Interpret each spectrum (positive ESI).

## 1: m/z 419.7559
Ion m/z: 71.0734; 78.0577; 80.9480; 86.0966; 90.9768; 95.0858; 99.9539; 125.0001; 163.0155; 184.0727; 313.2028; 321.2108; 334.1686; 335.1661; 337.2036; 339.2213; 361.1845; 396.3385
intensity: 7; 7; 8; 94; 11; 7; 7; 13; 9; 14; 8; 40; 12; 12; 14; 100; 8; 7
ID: Unassigned. Eluted at 8.3 min.

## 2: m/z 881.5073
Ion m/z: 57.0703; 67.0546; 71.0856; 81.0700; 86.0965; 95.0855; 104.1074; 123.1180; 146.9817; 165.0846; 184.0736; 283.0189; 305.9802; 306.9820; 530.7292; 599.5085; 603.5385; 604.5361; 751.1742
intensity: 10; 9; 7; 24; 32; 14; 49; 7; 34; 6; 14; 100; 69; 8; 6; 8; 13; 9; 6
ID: No confident match or formula. Eluted at 8.0 min.

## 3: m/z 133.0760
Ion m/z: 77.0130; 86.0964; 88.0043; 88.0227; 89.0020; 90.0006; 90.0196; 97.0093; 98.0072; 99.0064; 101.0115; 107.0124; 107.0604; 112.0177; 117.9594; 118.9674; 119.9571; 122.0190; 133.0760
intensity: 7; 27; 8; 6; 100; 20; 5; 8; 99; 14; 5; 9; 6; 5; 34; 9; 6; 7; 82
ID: Best ion formula, uncertain: C8H9N2+. This spectrum alone may not be enough to confirm it. Some main peaks are unassigned, so the spectrum may be mixed. Eluted at 6.3 min.

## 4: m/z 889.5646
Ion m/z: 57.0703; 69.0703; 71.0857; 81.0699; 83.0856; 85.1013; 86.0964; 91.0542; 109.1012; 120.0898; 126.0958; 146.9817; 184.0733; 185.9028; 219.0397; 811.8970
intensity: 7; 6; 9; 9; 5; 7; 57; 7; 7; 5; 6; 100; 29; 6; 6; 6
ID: No annotation. Eluted at 8.6 min.

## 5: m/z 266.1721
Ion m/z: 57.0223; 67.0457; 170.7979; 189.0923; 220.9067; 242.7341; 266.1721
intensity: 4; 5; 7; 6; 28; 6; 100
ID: Composition C13H25NNaO3+; not identified further. Another ion of the same compound would help confirm this. Eluted at 4.3 min.

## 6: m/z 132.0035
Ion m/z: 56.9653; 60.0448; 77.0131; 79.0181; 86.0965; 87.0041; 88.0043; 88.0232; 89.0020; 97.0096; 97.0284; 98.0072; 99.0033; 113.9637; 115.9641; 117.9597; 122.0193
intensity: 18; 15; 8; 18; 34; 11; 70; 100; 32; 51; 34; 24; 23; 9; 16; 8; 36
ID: No annotation. Eluted at 5.0 min.

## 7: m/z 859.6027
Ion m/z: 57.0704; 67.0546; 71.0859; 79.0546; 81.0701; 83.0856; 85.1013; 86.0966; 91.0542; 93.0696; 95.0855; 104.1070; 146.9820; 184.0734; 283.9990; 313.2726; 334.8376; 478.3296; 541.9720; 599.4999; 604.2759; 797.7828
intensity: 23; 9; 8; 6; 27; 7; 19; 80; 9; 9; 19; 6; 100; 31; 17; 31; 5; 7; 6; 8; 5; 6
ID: No confident match or formula. Eluted at 7.9 min.

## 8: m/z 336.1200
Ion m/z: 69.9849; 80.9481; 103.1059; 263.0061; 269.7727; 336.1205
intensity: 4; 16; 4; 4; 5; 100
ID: Composition C18H19NNaO4+; not identified further. Another ion of the same compound would help confirm this. Eluted at 5.3 min.

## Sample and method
This injection: blank injection
